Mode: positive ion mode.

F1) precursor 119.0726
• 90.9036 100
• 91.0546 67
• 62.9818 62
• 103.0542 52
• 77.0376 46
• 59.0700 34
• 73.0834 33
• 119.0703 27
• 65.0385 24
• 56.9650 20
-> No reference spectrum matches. Formula: undetermined. Low-mass fragments fit 103.0542 C8H7+, 91.0546 C7H7+, 65.0385 C5H5+. Often a marker: 91.0546 (benzyl or tropylium); isomers are possible.

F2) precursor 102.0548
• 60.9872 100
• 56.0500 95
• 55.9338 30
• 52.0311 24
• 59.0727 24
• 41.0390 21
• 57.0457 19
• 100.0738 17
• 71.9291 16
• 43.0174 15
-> Likely formula C4H7NO2 ([M+H]+, ion C4H8NO2+). Some main peaks are unassigned, so the spectrum may be mixed.

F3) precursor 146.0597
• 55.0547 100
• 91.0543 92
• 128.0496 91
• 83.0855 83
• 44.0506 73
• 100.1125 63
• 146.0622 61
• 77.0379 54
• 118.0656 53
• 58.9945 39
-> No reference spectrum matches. Ranked ion formulas (unconfirmed): C9H8NO+ (score 0.94, explains 55%). Under C9H8NO+: main product ions: 128.0496 C9H6N+, 118.0656 C8H8N+, 91.0543 C7H7+, 77.0379 C6H5+. Mass differences fit H2O to 128.0496, CO to 118.0656.

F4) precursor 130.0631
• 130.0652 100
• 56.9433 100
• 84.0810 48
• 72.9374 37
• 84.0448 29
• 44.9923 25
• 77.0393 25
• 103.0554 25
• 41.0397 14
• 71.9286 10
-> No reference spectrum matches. Formula: undetermined. Low-mass fragments fit 84.0448 C4H6NO+, 77.0393 C6H5+, 41.0397 C3H5+. Often a marker: 84.0448 (glutamate or glutamine fragment); isomers are possible.

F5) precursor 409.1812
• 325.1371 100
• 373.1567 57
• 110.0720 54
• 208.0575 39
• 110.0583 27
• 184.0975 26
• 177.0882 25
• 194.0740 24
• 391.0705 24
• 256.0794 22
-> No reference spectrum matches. Formula: undetermined.

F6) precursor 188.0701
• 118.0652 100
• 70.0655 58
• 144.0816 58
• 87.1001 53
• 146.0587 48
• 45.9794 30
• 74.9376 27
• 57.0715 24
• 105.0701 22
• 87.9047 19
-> The ion is C11H10NO2+.

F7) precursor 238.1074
• 132.0813 100 <C9H10N+>
• 192.1023 45 <C11H14NO2+ (loss of CH2O2)>
• 134.0953 33 <C9H12N+>
• 84.0439 33 <C4H6NO+>
• 178.0259 32 <C9H6O4+•>
• 238.1106 32
• 56.9657 19
• 82.0291 19 <C4H4NO+>
• 130.0606 18
• 176.1089 18
-> Likely formula C12H15NO4 ([M+H]+, ion C12H16NO4+). (p = 0.84).

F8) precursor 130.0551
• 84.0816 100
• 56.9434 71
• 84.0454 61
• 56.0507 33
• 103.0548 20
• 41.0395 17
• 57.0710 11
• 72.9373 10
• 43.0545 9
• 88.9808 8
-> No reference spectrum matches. Formula: undetermined. Low-mass fragments fit 84.0816 C5H10N+. Often a marker: 84.0816 (lysine or pipecolate immonium); isomers are possible.

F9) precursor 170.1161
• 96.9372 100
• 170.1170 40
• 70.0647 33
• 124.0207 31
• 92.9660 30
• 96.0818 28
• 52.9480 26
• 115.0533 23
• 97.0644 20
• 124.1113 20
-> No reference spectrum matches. Formula: undetermined. Mass differences fit CH2O2 to 124.1113. Low-mass fragments fit 96.0818 C6H10N+, 70.0647 C4H8N+. Often a marker: 70.0647 (proline immonium); isomers are possible.

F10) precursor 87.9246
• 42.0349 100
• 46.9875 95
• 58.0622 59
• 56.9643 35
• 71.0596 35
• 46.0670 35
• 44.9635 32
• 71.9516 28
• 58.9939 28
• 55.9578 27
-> Likely inorganic or metal-containing ion. (p = 0.80).

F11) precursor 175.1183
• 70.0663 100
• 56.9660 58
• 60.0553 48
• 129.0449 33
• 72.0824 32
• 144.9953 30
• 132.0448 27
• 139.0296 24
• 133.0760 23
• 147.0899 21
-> Tentative composition C6H15N4O2+. Some main peaks are unassigned, so the spectrum may be mixed.

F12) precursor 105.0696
• 77.0387 100 <C6H5+ (loss of C2H4)>
• 51.0238 38 <C4H3+ (loss of C4H6)>
• 58.9961 15
• 60.9855 6
• 44.9806 6
• 60.0025 5
• 57.9867 5
• 61.9982 5
• 41.0387 4 <C3H5+ (loss of C5H4)>
-> Tentative composition C8H9+. The call may need more than this one scan. (p = 0.83).

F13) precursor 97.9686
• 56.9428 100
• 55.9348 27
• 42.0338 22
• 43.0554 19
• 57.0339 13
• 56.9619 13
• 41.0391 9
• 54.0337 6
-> Likely inorganic or metal-containing ion. (p = 0.80).

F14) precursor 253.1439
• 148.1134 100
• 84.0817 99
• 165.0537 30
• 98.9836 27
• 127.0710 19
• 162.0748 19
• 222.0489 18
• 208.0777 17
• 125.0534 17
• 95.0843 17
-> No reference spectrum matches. Formula: undetermined. Low-mass fragments fit 84.0817 C5H10N+. Often a marker: 84.0817 (lysine or pipecolate immonium); isomers are possible.

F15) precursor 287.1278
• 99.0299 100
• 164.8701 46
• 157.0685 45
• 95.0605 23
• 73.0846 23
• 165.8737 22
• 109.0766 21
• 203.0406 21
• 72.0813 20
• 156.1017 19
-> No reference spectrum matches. Formula: undetermined. Low-mass fragments fit 109.0766 C6H9N2+, 95.0605 C5H7N2+, 72.0813 C4H10N+.

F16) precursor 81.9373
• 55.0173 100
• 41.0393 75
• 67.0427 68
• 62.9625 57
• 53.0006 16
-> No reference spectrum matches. Formula: undetermined.

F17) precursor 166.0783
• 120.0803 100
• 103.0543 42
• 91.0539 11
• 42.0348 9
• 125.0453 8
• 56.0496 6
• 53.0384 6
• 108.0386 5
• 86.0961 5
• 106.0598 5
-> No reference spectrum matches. Formula: undetermined.

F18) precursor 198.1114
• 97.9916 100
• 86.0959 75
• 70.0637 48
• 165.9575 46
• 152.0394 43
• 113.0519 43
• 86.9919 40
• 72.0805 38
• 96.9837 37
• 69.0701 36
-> Tentative composition C10H16NO3+. The call may need more than this one scan. Some main peaks are unassigned, so the spectrum may be mixed.

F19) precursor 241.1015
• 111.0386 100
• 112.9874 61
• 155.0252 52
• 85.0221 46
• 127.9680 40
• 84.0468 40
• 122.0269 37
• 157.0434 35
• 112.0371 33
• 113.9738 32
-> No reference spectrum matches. Formula: undetermined.

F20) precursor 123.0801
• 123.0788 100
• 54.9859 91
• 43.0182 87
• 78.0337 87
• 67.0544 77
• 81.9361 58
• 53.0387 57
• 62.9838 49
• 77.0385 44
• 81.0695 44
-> The ion is C8H11O+.

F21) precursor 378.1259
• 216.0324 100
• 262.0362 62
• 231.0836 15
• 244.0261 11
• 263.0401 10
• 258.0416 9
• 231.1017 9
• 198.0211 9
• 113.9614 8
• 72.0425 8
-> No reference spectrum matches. Ranked ion formulas (unconfirmed): C18H18F2N3O4+ (score 0.10, explains 77%).

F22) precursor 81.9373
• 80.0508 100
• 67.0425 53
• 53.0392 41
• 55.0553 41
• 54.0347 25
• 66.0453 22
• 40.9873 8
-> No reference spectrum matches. Formula: undetermined.

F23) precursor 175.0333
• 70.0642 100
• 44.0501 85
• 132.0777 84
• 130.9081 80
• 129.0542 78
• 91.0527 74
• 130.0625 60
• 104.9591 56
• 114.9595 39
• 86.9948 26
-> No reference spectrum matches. Formula: undetermined.

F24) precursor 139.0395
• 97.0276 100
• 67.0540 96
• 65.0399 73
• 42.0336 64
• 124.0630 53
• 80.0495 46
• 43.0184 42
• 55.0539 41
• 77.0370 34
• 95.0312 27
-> The ion is C7H7O3+.

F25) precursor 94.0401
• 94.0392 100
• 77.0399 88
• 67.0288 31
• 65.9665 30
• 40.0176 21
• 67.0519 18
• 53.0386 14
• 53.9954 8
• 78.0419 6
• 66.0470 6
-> Tentative composition C4H4N3+. The call may need more than this one scan.

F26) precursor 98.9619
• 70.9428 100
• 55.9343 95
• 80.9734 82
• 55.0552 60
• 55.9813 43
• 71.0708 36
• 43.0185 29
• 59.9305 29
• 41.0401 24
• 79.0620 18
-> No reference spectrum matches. Formula: undetermined.

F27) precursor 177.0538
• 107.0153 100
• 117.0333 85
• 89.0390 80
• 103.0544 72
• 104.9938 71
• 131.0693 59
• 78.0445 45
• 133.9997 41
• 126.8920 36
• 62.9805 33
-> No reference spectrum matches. Formula: undetermined. Mass differences fit C2H4O2 to 117.0333, C2H2O3 to 103.0544. Low-mass fragments fit 103.0544 C8H7+, 89.0390 C7H5+.

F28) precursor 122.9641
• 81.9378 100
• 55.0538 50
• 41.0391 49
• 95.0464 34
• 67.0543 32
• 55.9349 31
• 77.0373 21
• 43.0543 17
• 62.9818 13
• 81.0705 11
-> Likely iron adduct ion: FeC3H3N2+. (p = 0.94).

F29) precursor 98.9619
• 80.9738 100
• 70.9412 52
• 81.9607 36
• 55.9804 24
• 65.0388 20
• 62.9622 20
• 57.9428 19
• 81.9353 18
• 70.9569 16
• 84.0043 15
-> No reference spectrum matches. Formula: undetermined. Mass differences fit NH3 to 81.9353.

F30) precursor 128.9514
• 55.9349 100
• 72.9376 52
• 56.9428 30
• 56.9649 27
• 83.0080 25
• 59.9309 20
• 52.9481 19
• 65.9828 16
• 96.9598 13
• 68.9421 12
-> Likely inorganic or metal-containing ion. (p = 0.80).

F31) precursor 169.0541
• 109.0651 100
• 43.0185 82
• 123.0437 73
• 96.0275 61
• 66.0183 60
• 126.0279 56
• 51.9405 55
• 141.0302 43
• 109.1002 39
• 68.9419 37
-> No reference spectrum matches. Formula: undetermined.

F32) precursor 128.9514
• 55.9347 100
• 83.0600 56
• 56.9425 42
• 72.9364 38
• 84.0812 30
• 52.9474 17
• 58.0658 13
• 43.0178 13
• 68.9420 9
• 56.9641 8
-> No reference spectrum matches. Formula: undetermined.

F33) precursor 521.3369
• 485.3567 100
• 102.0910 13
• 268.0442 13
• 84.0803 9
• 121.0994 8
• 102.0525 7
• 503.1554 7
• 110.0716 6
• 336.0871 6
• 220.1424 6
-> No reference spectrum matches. Formula: undetermined. Mass differences fit HCl to 485.3567. Low-mass fragments fit 84.0803 C5H10N+.

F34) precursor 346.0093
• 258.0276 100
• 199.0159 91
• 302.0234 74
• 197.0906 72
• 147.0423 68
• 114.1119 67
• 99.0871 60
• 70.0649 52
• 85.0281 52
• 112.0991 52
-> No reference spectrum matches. Formula: undetermined. Low-mass fragments fit 85.0281 C4H5O2+, 70.0649 C4H8N+. Often a marker: 70.0649 (proline immonium); isomers are possible.

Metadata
Source: Homo sapiens
MS platform: 6545 Q-TOF LC/MS
Project: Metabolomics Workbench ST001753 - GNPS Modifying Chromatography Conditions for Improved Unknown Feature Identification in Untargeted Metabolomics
